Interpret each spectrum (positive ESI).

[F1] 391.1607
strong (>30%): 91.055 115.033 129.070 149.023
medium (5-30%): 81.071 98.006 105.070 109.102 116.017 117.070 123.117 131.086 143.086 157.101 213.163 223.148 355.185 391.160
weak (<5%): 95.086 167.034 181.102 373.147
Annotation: C21H28ClN2OS+; most likely C21H27ClN2OS as [M+H]+. No structure assigned. Confidence 0.71. Retention time: 375 s.
Peak assignments: 81.071 = C6H9+; 91.055 = C7H7+; 95.086 = C7H11+; 98.006 = C4H4NS+; 105.070 = C8H9+; 109.102 = C8H13+; 115.033 = C4H7N2S+; 116.017 = C4H6NOS+; 117.070 = C9H9+; 123.117 = C9H15+; 129.070 = C10H9+; 131.086 = C10H11+; 143.086 = C11H11+; 157.101 = C12H13+; 181.102 = C14H13+; 223.148 = C17H19+ (loss of C4H9ClN2OS); 355.185 = C21H27N2OS+ (loss of HCl); 391.160 = precursor

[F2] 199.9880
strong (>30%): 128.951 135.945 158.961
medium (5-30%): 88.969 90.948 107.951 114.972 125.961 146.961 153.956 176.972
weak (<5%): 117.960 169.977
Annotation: Likely inorganic or metal-containing ion. Confidence 0.80. Retention time: 349 s.

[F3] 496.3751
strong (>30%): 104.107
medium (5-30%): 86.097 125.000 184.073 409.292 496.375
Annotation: Probably LPC O-17:0, C25H54NO6P, as [M+H]+. Confidence 0.80. Retention time: 373 s.
Peak assignments: 86.097 = C5H12N+; 104.107 = C5H14NO+; 125.000 = C2H6O4P+; 184.073 = C5H15NO4P+; 496.375 = precursor

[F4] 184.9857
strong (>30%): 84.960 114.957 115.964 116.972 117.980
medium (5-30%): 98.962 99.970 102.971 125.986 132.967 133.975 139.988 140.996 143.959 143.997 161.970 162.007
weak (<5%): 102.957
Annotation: Likely inorganic or metal-containing ion. Confidence 0.80. Retention time: 348 s.

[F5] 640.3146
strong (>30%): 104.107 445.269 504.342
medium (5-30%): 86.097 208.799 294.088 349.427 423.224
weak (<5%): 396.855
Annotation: Not annotated. Retention time: 359 s.

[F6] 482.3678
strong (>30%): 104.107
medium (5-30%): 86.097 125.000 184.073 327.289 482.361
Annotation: Tentative formulas, best first: C24H52NO8+, score 0.18. Retention time: 364 s.

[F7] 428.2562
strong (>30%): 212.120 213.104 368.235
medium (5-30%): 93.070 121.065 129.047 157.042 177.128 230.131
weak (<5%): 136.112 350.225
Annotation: Mass differences fit C2H4O2 to 368.235. Tentative formulas, best first: C22H39NO5P+, score 0.79. The first would be C22H38NO5P as [M+H]+. Under C22H39NO5P+: main product ions: 368.235 C20H35NO3P+, 177.128 C12H17O+, 136.112 C9H14N+, 121.065 C8H9O+, 93.070 C7H9+. Retention time: 388 s.

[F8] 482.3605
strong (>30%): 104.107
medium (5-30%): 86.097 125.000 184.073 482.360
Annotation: Probably LPC O-16:0, C24H52NO6P, as [M+H]+. Confidence 0.84. Retention time: 358 s.
Peak assignments: 86.097 = C5H12N+; 104.107 = C5H14NO+; 125.000 = C2H6O4P+; 184.073 = C5H15NO4P+; 482.360 = precursor

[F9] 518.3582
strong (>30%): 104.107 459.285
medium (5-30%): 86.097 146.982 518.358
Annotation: Probably LPC O-17:0, C25H54NO6P, as [M+Na]+. Confidence 0.74. Retention time: 373 s.
Peak assignments: 86.097 = C5H12N+; 104.107 = C5H14NO+; 146.982 = C2H5NaO4P+; 459.285 = C22H45NaO6P+ (loss of C3H9N); 518.358 = precursor

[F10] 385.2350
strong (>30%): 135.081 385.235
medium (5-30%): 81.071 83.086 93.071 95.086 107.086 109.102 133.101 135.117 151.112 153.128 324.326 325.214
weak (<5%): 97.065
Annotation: Mass differences fit C2H4O2 to 325.214. Tentative formulas, best first: C17H38O7P+, score 0.30; C22H34NaO4+, score 0.09. Retention time: 382 s.

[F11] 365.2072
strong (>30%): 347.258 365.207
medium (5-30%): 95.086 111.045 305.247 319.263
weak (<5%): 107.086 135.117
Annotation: Best ion formula, uncertain: C22H30NaO3+. This ion alone may not settle the call. Retention time: 388 s.

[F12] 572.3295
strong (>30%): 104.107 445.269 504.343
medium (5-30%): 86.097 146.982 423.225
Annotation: No confident match or formula. Retention time: 357 s.

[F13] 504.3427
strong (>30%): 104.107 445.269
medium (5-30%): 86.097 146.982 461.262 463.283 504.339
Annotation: Tentatively the lipid LPC O-16:0 (C24H52NO6P, [M+Na]+). Confidence 0.64. Retention time: 362 s.
Peak assignments: 86.097 = C5H12N+; 104.107 = C5H14NO+; 146.982 = C2H5NaO4P+; 445.269 = C21H43NaO6P+ (loss of C3H9N); 504.339 = precursor

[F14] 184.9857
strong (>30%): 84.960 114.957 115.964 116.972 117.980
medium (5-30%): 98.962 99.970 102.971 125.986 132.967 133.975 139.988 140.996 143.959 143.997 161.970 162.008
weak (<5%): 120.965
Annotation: Likely inorganic or metal-containing ion. Confidence 0.80. Retention time: 377 s.

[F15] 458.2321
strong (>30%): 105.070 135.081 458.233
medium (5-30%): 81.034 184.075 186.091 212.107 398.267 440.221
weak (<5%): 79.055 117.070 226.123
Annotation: Best ion formula, uncertain: C29H32NO4+. Confidence 0.52. Retention time: 386 s.
Peak assignments: 79.055 = C6H7+; 81.034 = C5H5O+; 105.070 = C8H9+; 117.070 = C9H9+; 135.081 = C9H11O+; 184.075 = C12H10NO+; 186.091 = C12H12NO+; 212.107 = C14H14NO+; 226.123 = C15H16NO+; 440.221 = C29H30NO3+ (loss of H2O); 458.233 = precursor

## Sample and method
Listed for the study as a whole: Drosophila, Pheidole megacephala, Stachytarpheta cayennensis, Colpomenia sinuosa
MS platform: Q Exactive
Preparation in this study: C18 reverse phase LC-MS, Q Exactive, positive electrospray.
Run details: material: insect; method: C18 reverse phase, positive mode, Q Exactive; extract: methanol-water (4:1); latitude and longitude as deposited: 21.64 N, 158.07 W
Title: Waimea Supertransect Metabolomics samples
